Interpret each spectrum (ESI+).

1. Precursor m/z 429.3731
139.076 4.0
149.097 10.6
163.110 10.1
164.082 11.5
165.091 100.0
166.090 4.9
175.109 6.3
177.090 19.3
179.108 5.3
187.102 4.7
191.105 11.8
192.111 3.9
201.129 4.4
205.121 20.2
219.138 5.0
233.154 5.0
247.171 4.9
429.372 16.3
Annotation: Ion formula C29H49O2+; adduct and structure open. A better scan would help confirm this. Retention 13.2 min.
Peaks: m/z 139.076 C8H11O2+; m/z 164.082 C10H12O2+•; m/z 165.091 C10H13O2+; m/z 177.090 C11H13O2+; m/z 205.121 C13H17O2+; m/z 233.154 C15H21O2+; m/z 429.372 C29H49O2+ (precursor)
Chance of each structure for C29H48O2 [M+H]+: C=C(C)CCCC(C)CCCC(C)CCCC1(C)CCc2c(C)c(O)c(C)c(C)c2O1 30%; C=C(C)C(CCC(C)CCCC(C)C)CCC1(C)CCc2c(C)c(O)c(C)c(C)c2O1 3%; other 67%

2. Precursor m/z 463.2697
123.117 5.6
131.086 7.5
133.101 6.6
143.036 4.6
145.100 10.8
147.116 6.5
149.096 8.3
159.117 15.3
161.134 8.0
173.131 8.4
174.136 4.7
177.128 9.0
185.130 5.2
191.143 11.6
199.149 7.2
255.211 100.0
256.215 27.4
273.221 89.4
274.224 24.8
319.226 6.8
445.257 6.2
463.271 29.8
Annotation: Ion formula C26H39O7+; adduct and structure open. Retention 4.7 min.

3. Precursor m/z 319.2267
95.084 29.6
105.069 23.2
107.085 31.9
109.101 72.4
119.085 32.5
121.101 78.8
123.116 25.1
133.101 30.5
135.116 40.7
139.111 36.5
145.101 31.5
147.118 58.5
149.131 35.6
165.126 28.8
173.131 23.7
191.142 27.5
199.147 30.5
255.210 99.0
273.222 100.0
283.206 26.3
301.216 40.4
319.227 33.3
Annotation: C20H31O3+; most likely C20H30O3 as [M+H]+. No structure assigned. Class: Prenol lipids. Retention 5.1 min.
Peaks: m/z 95.084 C7H11+; m/z 105.069 C8H9+; m/z 107.085 C8H11+; m/z 109.101 C8H13+; m/z 119.085 C9H11+; m/z 121.101 C9H13+; m/z 123.116 C9H15+; m/z 133.101 C10H13+; m/z 135.116 C10H15+; m/z 139.111 C9H15O+; m/z 145.101 C11H13+; m/z 149.131 C11H17+; m/z 165.126 C11H17O+; m/z 173.131 C13H17+; m/z 191.142 C13H19O+; m/z 199.147 C15H19+; m/z 255.210 C19H27+; m/z 283.206 C20H27O+; m/z 319.227 C20H31O3+ (precursor)
Chance of each structure: Isosteviol, CC12CCC3C(CCC4C(C)(C(=O)O)CCCC34C)(CC1=O)C2 as [M+H]+ 23%; Steviol, C=C1CC23CCC4C(C)(C(=O)O)CCCC4(C)C2CCC1(O)C3 as [M+H]+ 12%; C=C1CCC2C(C)(C(=O)O)CCCC2(C)C1CCC(=CCO)CO as [M+H-H2O]+ 8%; other 57%

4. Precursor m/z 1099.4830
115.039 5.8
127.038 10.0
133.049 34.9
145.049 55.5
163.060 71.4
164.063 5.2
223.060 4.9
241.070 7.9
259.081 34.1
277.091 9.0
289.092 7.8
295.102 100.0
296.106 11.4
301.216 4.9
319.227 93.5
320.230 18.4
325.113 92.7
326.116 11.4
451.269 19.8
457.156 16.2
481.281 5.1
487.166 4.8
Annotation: [M+H]+ of C49H78O27; a weak lead is C=C1CC23CCC4C(C)(C(=O)OC5OC(CO)C(O)C(O)C5OC5OCC(O)C(O)C5O)CCCC4(C)C2CCC1(OC1OC(CO)C(O)C(OC2OC(CO)C(O)C(O)C2O)C1OC1OC(CO)C(O)C(O)C1O)C3 or something close to it. Class: Prenol lipids. Retention 4.6 min.
Peaks: m/z 115.039 C5H7O3+; m/z 133.049 C5H9O4+; m/z 223.060 C11H11O5+; m/z 241.070 C11H13O6+; m/z 259.081 C11H15O7+; m/z 277.091 C11H17O8+; m/z 295.102 C11H19O9+; m/z 301.216 C20H29O2+; m/z 319.227 C20H31O3+; m/z 457.156 C35H21O+

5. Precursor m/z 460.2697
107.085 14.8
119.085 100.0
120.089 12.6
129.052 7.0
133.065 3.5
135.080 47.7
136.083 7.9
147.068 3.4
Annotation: By mass alone: 135.080 C9H11O+, 119.085 C9H11+, 107.085 C8H11+. No formula scored well. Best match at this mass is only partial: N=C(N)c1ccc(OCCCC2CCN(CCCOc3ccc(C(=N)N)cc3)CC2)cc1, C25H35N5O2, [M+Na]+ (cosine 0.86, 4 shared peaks). Retention 6.3 min.

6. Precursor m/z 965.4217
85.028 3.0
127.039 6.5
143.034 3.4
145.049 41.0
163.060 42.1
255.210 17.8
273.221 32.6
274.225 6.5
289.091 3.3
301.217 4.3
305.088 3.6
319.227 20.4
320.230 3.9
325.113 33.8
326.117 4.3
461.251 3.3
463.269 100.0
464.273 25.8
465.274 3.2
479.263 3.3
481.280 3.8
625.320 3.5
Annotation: C44H69O23+; most likely C44H68O23 as [M+H]+. No structure assigned. Class: Prenol lipids. Retention 4.7 min.
Peaks: m/z 255.210 C19H27+; m/z 273.221 C19H29O+; m/z 319.227 C20H31O3+; m/z 325.113 C12H21O10+

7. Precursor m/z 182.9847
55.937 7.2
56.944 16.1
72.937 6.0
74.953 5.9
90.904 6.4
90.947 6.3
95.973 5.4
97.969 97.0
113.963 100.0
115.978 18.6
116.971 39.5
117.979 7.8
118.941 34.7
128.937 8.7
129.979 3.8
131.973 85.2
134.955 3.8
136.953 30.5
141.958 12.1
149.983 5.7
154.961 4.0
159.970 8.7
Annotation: Likely inorganic or metal-containing ion. Retention 13.4 min.

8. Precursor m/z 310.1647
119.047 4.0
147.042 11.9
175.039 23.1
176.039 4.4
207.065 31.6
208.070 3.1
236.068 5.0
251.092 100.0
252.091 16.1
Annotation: Tentative composition C16H24NO5+. Another ion of the same compound would help confirm this. Retention 3.1 min.

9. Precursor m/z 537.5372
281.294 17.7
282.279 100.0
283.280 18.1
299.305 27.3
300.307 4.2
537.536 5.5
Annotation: [M+H]+ of C34H68N2O2; a weak lead is N-[2-(hexadecanoylamino)ethyl]hexadecanamide, CCCCCCCCCCCCCCCC(=O)NCCNC(=O)CCCCCCCCCCCCCCC or something close to it. Retention 11.9 min.
Peaks: m/z 281.294 C18H37N2+; m/z 282.279 C18H36NO+; m/z 299.305 C18H39N2O+; m/z 537.536 C34H69N2O2+ (precursor)
Chance of each structure for C34H68N2O2 [M+H]+: N-[2-(hexadecanoylamino)ethyl]hexadecanamide, CCCCCCCCCCCCCCCC(=O)NCCNC(=O)CCCCCCCCCCCCCCC 68%; other 32%

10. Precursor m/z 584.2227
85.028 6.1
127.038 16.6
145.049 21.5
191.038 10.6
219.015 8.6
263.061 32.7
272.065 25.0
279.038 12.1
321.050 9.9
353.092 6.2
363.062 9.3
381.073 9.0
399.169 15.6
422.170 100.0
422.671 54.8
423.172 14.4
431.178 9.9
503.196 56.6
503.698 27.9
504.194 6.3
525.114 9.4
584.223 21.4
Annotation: By mass alone: 85.028 C4H5O2+. No formula scored well. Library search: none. Retention 4.5 min.

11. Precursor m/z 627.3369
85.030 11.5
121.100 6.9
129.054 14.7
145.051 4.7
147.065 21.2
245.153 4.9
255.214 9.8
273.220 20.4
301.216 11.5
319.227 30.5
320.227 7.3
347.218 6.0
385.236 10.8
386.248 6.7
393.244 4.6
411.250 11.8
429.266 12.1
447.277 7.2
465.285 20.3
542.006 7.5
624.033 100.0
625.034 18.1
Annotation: Ion formula C32H51O12+; adduct and structure open. A better scan would help confirm this. Retention 5.0 min.

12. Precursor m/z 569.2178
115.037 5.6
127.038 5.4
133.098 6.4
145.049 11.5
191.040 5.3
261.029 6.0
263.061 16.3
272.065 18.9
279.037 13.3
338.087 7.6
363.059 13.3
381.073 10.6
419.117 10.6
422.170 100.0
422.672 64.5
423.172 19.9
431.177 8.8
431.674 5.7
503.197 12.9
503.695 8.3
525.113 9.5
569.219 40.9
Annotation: No formula scored well. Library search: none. Retention 4.6 min.

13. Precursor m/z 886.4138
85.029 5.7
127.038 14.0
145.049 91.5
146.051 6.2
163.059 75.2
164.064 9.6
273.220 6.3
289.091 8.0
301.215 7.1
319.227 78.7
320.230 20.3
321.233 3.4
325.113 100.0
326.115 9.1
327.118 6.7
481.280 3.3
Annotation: By mass alone: 85.029 C4H5O2+. No formula scored well. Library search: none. Retention 4.8 min.

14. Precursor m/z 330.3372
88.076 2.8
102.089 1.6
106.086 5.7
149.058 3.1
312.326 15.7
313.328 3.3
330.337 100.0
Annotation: Ion formula C20H44NO2+; adduct and structure open. Retention 7.1 min.

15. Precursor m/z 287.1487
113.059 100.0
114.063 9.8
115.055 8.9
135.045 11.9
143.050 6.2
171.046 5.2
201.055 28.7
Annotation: Tentative composition C14H23O6+. Another ion of the same compound would help confirm this. Retention 5.7 min.
Peaks: m/z 113.059 C6H9O2+

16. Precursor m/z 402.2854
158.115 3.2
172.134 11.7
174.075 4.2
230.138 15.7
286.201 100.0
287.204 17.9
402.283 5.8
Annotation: [M+H]+ of C21H39NO6; best candidate, uncertain: butyl 3-[bis(3-butoxy-3-oxopropyl)amino]propanoate, CCCCOC(=O)CCN(CCC(=O)OCCCC)CCC(=O)OCCCC. Retention 6.2 min.
Peaks: m/z 174.075 C7H12NO4+; m/z 230.138 C11H20NO4+; m/z 286.201 C15H28NO4+; m/z 402.283 C21H40NO6+ (precursor)
Chance of each structure for C21H39NO6 [M+H]+: butyl 3-[bis(3-butoxy-3-oxopropyl)amino]propanoate, CCCCOC(=O)CCN(CCC(=O)OCCCC)CCC(=O)OCCCC 54%; CC(C)COC(=O)CCN(CCC(=O)OCC(C)C)CCC(=O)OCC(C)C 9%; other 37%

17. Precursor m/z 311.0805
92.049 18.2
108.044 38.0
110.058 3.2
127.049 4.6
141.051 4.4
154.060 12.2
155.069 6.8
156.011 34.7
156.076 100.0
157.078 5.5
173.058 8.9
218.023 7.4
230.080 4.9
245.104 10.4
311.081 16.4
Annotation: [M+H]+ of C12H14N4O4S, probably Sulfadimethoxine, COc1cc(NS(=O)(=O)c2ccc(N)cc2)nc(OC)n1. Class: Benzene and substituted derivatives. Retention 4.4 min.
Peaks: m/z 92.049 C6H6N+; m/z 108.044 C6H6NO+; m/z 154.060 C6H8N3O2+; m/z 155.069 C8H11O3+; m/z 156.011 C6H6NO2S+; m/z 156.076 C6H10N3O2+; m/z 311.081 C12H15N4O4S+ (precursor)
Chance of each structure for C12H14N4O4S [M+H]+: Sulfadimethoxine, COc1cc(NS(=O)(=O)c2ccc(N)cc2)nc(OC)n1 79%; sulphamoprine, COc1cc(OC)nc(NS(=O)(=O)c2ccc(N)cc2)n1 9%; Sulfadoxine, COc1ncnc(NS(=O)(=O)c2ccc(N)cc2)c1OC 5%; other 7%

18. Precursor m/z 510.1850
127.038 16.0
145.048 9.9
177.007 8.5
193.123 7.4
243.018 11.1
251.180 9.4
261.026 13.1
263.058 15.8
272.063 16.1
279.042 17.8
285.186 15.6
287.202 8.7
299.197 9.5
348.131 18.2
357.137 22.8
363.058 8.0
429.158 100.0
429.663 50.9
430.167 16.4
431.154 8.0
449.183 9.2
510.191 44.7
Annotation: Mass differences fit C6H10O5 to 348.131. No formula scored well. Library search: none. Retention 4.3 min.

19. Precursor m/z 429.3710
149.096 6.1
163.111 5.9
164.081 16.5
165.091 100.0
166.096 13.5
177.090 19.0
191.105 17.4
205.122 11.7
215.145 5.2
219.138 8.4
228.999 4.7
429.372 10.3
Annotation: C29H49O2+; most likely C29H48O2 as [M+H]+. No structure assigned. Class: Prenol lipids. Retention 9.7 min.
Peaks: m/z 149.096 C10H13O+; m/z 163.111 C11H15O+; m/z 165.091 C10H13O2+; m/z 177.090 C11H13O2+; m/z 191.105 C12H15O2+; m/z 205.122 C13H17O2+; m/z 219.138 C14H19O2+; m/z 429.372 C29H49O2+ (precursor)
Chance of each structure for C29H48O2 [M+H]+: C=C(C)CCCC(C)CCCC(C)CCCC1(C)CCc2c(C)c(O)c(C)c(C)c2O1 30%; C=C(C)C(CCC(C)CCCC(C)C)CCC1(C)CCc2c(C)c(O)c(C)c(C)c2O1 3%; other 67%

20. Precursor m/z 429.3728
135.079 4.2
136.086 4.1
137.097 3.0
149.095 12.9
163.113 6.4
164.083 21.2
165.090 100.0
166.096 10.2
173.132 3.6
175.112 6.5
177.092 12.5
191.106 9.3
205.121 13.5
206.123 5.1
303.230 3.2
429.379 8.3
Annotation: C29H49O2+; most likely C29H48O2 as [M+H]+. No structure assigned. Class: Prenol lipids. Retention 10.2 min.
Peaks: m/z 149.095 C10H13O+; m/z 164.083 C10H12O2+•; m/z 165.090 C10H13O2+; m/z 175.112 C12H15O+; m/z 191.106 C12H15O2+; m/z 205.121 C13H17O2+
Chance of each structure for C29H48O2 [M+H]+: C=C(C)CCCC(C)CCCC(C)CCCC1(C)CCc2c(C)c(O)c(C)c(C)c2O1 30%; C=C(C)C(CCC(C)CCCC(C)C)CCC1(C)CCc2c(C)c(O)c(C)c(C)c2O1 3%; other 67%

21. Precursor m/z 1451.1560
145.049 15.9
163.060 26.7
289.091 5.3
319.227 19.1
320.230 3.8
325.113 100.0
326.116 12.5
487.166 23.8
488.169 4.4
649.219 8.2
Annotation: No formula scored well. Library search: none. Retention 4.9 min.

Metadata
Source given for the study: food metagenome
MS platform: maXis
Method: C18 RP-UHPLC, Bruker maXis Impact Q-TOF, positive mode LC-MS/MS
Extract: ethanol
Material: food and beverage
Title: Global Foodomics dataset 3500
